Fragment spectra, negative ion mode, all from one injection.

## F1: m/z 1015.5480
strong (>30%): 209.118 [C12H17O3-] 291.197 [C18H27O3-] 307.191 [C18H27O4-] 309.207 [C18H29O4-] 325.202 [C18H29O5-] 397.135 [C15H25O12-] 997.537 [C51H81O19-]
medium (5-30%): 71.014 [C3H3O2-] 89.024 [C3H5O3-] 101.024 [C4H5O3-] 113.024 [C5H5O3-] 116.929 171.103 [C9H15O3-] 197.118 [C11H17O3-] 289.181 [C18H25O3-] 415.146 [C15H27O13-] 705.333 1015.548 [C51H83O20- (precursor)]
Result: C51H83O20-; most likely C51H84O20 as [M-H]-. No structure assigned. Estimated probability 0.76. CE 27.5.

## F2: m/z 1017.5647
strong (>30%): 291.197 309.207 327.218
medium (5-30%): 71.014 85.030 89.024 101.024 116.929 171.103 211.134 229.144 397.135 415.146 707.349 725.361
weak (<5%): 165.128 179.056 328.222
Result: Low-mass fragments fit 101.024 C4H5O3-, 89.024 C3H5O3-, 85.030 C4H5O2-, 71.014 C3H3O2-. CE 27.5.

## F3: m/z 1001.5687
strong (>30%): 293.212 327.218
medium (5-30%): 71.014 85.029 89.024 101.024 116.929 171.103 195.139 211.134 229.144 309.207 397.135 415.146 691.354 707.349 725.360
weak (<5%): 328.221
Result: Low-mass fragments fit 171.103 C9H15O3-, 101.024 C4H5O3-, 89.024 C3H5O3-, 85.029 C4H5O2-, 71.014 C3H3O2-. CE 27.5.

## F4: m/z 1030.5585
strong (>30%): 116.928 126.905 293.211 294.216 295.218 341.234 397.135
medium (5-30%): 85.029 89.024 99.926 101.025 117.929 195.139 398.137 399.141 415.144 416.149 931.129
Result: Low-mass fragments fit 101.025 C4H5O3-, 89.024 C3H5O3-, 85.029 C4H5O2-. CE 27.5.

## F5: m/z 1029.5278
strong (>30%): 209.118 [C12H17O3-] 305.176 [C18H25O4-] 307.191 [C18H27O4-] 993.505 1011.517 [C51H79O20-]
medium (5-30%): 89.024 [C3H5O3-] 101.024 [C4H5O3-] 125.097 [C8H13O-] 153.092 [C9H13O2-] 171.103 [C9H15O3-] 197.118 [C11H17O3-] 287.165 [C18H23O3-] 323.186 [C18H27O5-] 325.202 397.135 [C15H25O12-] 703.318 [C33H51O16-] 705.334 [C33H53O16-] 1029.527 [C51H81O21- (precursor)]
Result: C51H81O21-; most likely C51H82O21 as [M-H]-. No structure assigned. Estimated probability 0.78. CE 27.5.

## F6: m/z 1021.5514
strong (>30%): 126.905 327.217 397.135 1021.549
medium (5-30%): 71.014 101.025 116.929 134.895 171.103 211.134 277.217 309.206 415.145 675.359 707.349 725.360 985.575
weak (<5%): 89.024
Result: Neutral losses: HCl to 985.575. Low-mass fragments fit 101.025 C4H5O3-, 71.014 C3H3O2-. CE 27.5.

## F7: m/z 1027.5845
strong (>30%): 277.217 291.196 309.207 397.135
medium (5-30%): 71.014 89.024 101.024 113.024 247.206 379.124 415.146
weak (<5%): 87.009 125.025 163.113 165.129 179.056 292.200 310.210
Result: Low-mass fragments fit 113.024 C5H5O3-, 101.024 C4H5O3-, 89.024 C3H5O3-, 71.014 C3H3O2-. CE 27.5.

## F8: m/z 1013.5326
strong (>30%): 209.118 [C12H17O3-] 291.197 [C18H27O3-] 305.176 [C18H25O4-] 309.207 [C18H29O4-] 397.135 [C15H25O12-] 995.521 [C51H79O19-]
medium (5-30%): 71.014 [C3H3O2-] 89.024 [C3H5O3-] 101.024 [C4H5O3-] 125.097 [C8H13O-] 163.113 [C11H15O-] 165.128 [C11H17O-] 197.118 [C11H17O3-] 287.165 323.186 415.146 [C15H27O13-] 703.318 [C33H51O16-] 1013.533 [C51H81O20- (precursor)]
Result: Tentative composition C51H81O20-. Estimated probability 0.78. CE 27.5.

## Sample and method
Species named by the depositors: Begonia cucullata
Instrument: Q Exactive
Title: Reference metabolome of Begonia cucullata, several tissues, redundant spectra removed
